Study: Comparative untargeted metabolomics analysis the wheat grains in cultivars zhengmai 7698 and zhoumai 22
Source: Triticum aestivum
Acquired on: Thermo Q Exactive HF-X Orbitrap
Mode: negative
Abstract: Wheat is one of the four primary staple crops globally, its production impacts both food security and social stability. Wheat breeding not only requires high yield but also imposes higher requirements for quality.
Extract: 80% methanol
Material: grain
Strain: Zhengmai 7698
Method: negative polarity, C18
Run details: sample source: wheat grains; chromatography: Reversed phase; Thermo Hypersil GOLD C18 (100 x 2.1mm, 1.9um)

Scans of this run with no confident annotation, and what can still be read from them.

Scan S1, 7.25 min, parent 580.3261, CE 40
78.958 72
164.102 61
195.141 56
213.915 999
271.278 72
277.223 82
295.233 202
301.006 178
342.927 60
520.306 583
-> Composition C27H51NO10P-; not identified further. A better scan would help confirm this. Some main peaks are unassigned, so the spectrum may be mixed. The spectrum may be mixed.

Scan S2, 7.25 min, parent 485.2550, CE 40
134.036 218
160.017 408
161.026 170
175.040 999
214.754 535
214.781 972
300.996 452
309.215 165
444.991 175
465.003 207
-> Ion formula probably C28H37O7-. A better scan would help confirm this. The spectrum may be mixed.

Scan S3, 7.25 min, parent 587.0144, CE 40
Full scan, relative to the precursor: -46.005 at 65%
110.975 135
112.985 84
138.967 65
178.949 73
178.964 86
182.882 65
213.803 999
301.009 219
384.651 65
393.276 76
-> Reads as inorganic or metal-containing ion.

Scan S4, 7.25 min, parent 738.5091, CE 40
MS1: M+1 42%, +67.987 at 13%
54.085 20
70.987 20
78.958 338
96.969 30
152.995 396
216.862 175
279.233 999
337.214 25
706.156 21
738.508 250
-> Ion formula probably C41H73NO8P-. A better scan would help confirm this.

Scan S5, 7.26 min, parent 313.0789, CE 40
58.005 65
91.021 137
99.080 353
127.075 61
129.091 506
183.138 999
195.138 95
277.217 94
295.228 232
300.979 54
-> Ion formula probably C11H13N4O7-. The call may need more than this one scan. The spectrum may be mixed.

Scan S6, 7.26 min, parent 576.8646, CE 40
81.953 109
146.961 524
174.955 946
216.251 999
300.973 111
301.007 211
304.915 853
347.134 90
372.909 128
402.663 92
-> Reads as inorganic or metal-containing ion. The spectrum may be mixed.

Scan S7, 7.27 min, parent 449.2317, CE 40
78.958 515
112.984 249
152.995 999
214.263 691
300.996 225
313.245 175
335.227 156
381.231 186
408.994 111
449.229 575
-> Peaks explained: 152.995 C3H6O5P-, 78.958 O3P-. A weak lead: LPA 18:2;O, C21H39O8P, [M-H]-. The spectrum may be mixed.

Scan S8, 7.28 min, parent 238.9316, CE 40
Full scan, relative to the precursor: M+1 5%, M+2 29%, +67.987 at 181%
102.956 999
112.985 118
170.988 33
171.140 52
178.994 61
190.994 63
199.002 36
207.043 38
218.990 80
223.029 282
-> Likely salt cluster ion: C3H3O6ClNa3-.
